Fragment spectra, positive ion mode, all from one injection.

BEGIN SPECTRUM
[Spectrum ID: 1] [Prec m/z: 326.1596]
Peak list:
97.0630 ... 12 [C6H9O+],
105.0684 ... 6 [C8H9+],
116.1057 ... 8 [C6H14NO+],
138.0533 ... 12 [C7H8NO2+],
154.0843 ... 39 [C8H12NO2+],
166.0886 ... 7,
180.0645 ... 51 [C9H10NO3+],
198.0750 ... 100 [C9H12NO4+],
220.0947 ... 6 [C12H14NO3+],
244.1354 ... 9
END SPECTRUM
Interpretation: Tentative composition C16H24NO6+. RT 2.6 min.

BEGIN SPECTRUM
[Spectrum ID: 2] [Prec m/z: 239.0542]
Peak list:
123.0432 ... 29,
123.0787 ... 22,
137.0213 ... 21 [C7H5O3+],
150.0283 ... 20,
151.0382 ... 36 [C8H7O3+ (C3H4O3 lost)],
161.0234 ... 39,
165.0531 ... 39 [C9H9O3+ (C2H2O3 lost)],
178.0246 ... 70 [C9H6O4+•],
179.0315 ... 18 [C9H7O4+ (C2H4O2 lost)],
193.0490 ... 100
END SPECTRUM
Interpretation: Likely formula C11H10O6 ([M+H]+, ion C11H11O6+). RT 1.1 min.

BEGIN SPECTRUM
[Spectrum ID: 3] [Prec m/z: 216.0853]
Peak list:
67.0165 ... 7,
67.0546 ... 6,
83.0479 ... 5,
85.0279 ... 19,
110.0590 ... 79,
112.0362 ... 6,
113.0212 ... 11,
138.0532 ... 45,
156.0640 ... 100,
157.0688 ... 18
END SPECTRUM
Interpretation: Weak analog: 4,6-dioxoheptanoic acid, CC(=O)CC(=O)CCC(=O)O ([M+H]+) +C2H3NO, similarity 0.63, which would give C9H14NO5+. Candidate ion formulas, none certain: C9H14NO5+, score 0.37. Neutral losses: C2H4O2 to 156.0640. Low-mass fragments fit 156.0640 C7H10NO3+, 110.0590 C6H8NO+, 85.0279 C4H5O2+. RT 1.1 min.

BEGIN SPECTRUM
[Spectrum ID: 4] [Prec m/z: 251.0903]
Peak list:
105.0681 ... 13 [C8H9+],
120.0574 ... 14,
123.0798 ... 12,
137.1045 ... 20,
151.0735 ... 21 [C9H11O2+],
161.0580 ... 100 [C10H9O2+ (C3H6O3 lost)],
177.0521 ... 24 [C10H9O3+ (C3H6O2 lost)],
189.0526 ... 14 [C11H9O3+ (C2H6O2 lost)],
206.0571 ... 12,
207.0638 ... 100 [C11H11O4+ (C2H4O lost)]
END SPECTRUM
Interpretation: Likely formula C13H14O5 ([M+H]+, ion C13H15O5+). RT 2.7 min.

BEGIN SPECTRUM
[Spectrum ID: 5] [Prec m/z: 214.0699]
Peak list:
67.0167 ... 7 [C4H3O+],
80.0486 ... 24 [C5H6N+],
107.0815 ... 5,
108.0434 ... 100 [C6H6NO+],
109.0485 ... 7,
109.0654 ... 5,
126.0530 ... 6 [C6H8NO2+ (C3H4O3 lost)],
140.0443 ... 6,
154.0476 ... 53 [C7H8NO3+ (C2H4O2 lost)],
167.0586 ... 5
END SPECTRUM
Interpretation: Tentative composition C9H12NO5+. RT 2.4 min.

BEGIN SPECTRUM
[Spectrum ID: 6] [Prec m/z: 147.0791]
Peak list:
77.0373 ... 12 [C6H5+ (C4H6O lost)],
79.0533 ... 10 [C6H7+ (C4H4O lost)],
91.0533 ... 33 [C7H7+ (C3H4O lost)],
103.0531 ... 15 [C8H7+ (C2H4O lost)],
105.0432 ... 11,
107.0478 ... 100 [C7H7O+ (C3H4 lost)],
128.0608 ... 16 [C10H8+•],
131.0480 ... 54 [C9H7O+ (CH4 lost)],
132.0552 ... 66 [C9H8O+•],
147.0791 ... 22 [C10H11O+ (precursor)]
END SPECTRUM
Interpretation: Likely formula C10H10O ([M+H]+, ion C10H11O+). RT 2.4 min.
Structure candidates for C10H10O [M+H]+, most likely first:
13% 4-Phenyl-3-buten-2-one, CC(=O)C=Cc1ccccc1
87% not listed

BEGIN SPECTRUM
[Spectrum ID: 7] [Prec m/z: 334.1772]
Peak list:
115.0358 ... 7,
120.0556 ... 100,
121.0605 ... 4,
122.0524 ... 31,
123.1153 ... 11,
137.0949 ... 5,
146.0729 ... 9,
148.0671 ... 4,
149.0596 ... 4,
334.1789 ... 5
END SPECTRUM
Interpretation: Low-mass fragments fit 137.0949 C9H13O+, 123.1153 C9H15+. RT 2.7 min.

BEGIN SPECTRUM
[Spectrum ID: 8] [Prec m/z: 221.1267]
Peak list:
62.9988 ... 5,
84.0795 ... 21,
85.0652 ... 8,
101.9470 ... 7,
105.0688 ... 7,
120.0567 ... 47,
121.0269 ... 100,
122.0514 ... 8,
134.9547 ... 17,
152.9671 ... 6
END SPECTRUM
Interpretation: Low-mass fragments fit 105.0688 C8H9+, 84.0795 C5H10N+. Commonly read as 84.0795 (lysine or pipecolate immonium), though other structures fit. RT 0.5 min.

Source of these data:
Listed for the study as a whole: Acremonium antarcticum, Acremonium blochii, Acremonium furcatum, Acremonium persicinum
MS platform: impact HD
Preparation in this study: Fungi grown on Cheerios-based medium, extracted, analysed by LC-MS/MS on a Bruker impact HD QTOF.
Run details: method: LC-MS/MS, Bruker impact HD; medium: Cheerios-based medium
Project: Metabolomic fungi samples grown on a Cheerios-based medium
